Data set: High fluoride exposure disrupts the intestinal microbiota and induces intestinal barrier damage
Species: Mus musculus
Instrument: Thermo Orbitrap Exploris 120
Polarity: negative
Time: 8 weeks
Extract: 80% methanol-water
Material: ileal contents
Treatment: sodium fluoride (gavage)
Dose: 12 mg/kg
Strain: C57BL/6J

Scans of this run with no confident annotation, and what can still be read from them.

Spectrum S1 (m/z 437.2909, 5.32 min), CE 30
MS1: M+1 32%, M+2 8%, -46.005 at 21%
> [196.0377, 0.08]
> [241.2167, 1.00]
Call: Ion formula C25H41O6-; adduct and structure open. Class: Steroids and steroid derivatives. A better scan would help confirm this. Estimated probability 0.95.
Annotated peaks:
- 241.2167 C15H29O2-

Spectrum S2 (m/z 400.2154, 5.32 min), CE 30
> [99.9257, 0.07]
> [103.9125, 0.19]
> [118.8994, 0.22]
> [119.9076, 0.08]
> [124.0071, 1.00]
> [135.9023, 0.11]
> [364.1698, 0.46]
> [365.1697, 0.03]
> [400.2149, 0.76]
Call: Candidate ion formulas, none certain: C20H34NO5S- (score 0.25, explains 39%); C22H31N3O2P- (score 0.10, explains 36%). The spectrum may be mixed.

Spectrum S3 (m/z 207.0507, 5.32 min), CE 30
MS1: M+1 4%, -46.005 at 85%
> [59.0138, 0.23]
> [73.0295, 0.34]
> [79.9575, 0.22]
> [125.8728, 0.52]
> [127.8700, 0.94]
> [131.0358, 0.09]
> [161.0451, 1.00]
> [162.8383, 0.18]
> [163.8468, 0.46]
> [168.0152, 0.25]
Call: Ion formula C7H11O7-; adduct and structure open. Some main peaks are unassigned, so the spectrum may be mixed.

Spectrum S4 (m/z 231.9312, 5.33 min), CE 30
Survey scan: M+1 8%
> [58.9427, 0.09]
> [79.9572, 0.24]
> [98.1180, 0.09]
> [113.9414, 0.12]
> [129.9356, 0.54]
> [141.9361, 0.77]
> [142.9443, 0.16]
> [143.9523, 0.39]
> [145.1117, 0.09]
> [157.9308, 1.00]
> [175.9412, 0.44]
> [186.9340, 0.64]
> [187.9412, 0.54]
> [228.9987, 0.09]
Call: Reads as inorganic or metal-containing ion. Estimated probability 0.80.

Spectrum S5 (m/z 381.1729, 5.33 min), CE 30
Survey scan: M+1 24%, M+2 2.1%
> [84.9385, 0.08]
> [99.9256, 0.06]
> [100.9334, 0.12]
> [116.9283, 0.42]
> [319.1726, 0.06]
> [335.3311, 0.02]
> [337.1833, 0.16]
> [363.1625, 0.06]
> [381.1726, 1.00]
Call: Likely chromium adduct ion: CrC18H33O5-. Estimated probability 0.50.

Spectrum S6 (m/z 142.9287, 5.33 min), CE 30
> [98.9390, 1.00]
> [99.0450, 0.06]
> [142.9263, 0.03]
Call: Reads as inorganic or metal-containing ion. Estimated probability 0.80.

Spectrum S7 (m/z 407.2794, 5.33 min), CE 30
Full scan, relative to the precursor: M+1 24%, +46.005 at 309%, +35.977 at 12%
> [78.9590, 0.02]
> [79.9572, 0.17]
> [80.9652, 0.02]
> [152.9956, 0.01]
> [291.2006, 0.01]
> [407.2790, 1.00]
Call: Best ion formula, uncertain: C24H39O5-. A better scan would help confirm this.

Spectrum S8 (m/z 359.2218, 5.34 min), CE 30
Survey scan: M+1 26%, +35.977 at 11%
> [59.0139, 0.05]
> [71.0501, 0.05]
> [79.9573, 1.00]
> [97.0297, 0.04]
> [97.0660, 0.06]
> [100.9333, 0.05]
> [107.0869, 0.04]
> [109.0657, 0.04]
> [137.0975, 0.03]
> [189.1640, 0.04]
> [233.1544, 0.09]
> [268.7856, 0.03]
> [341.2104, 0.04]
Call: Best ion formula, uncertain: C22H31O4-. Some main peaks are unassigned, so the spectrum may be mixed.

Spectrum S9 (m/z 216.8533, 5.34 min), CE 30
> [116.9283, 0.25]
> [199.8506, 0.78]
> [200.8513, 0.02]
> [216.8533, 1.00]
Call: Reads as inorganic or metal-containing ion. Estimated probability 0.80.

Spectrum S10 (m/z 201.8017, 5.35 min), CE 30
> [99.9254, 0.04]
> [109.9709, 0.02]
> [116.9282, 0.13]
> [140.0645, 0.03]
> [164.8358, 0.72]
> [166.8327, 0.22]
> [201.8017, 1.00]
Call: Reads as inorganic or metal-containing ion. Estimated probability 0.80.

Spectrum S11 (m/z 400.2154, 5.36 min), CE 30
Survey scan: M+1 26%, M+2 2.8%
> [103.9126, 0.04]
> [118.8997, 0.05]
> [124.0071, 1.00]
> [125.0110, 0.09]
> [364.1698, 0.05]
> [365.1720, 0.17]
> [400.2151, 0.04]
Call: Candidate ion formulas, none certain: C20H34NO5S- (score 0.37, explains 38%).

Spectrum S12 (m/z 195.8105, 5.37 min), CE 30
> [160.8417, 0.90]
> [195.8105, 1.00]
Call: Reads as inorganic or metal-containing ion. A better scan would help confirm this. Estimated probability 0.76.

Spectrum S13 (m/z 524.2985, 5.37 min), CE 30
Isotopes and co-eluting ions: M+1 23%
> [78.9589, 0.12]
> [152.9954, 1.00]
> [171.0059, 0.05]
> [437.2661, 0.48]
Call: A weak lead: LPS 18:0, C24H48NO9P, [M-H]-. Estimated probability 0.65.
Annotated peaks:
- 437.2661 C21H42O7P-
- 171.0059 C3H8O6P-
- 152.9954 C3H6O5P-
- 78.9589 O3P-

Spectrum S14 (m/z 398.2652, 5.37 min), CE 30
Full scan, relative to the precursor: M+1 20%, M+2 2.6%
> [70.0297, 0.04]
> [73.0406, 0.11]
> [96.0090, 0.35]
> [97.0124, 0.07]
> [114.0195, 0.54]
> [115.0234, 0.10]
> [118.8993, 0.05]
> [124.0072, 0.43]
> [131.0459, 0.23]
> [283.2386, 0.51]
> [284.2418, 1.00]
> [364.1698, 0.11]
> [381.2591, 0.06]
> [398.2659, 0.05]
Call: Ion formula C20H36N3O5-; adduct and structure open. Class: Carboxylic acids and derivatives. Estimated probability 0.99.
Annotated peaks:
- 398.2659 C20H36N3O5- (precursor)
- 283.2386 C16H31N2O2-
- 131.0459 C4H7N2O3-
- 114.0195 C4H4NO3-
- 96.0090 C4H2NO2-
- 73.0406 C2H5N2O-
- 70.0297 C3H4NO-

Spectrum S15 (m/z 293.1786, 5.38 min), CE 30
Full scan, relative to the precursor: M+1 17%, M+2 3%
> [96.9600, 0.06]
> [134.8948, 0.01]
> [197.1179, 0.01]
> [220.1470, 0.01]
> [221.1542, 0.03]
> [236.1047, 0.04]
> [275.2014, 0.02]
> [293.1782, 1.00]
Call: [M-H]- of C14H30O4S; probably Myristyl sulfate, CCCCCCCCCCCCCCOS(=O)(=O)O or a near isomer. Class: Organic sulfuric acids and derivatives. Estimated probability 0.78.
Annotated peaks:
- 293.1782 C14H29O4S- (precursor)
- 221.1542 C14H21O2-
- 197.1179 C11H17O3-
- 96.9600 HO4S-
Chance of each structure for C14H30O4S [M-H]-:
- 0.78 Myristyl sulfate, CCCCCCCCCCCCCCOS(=O)(=O)O
- 0.22 other
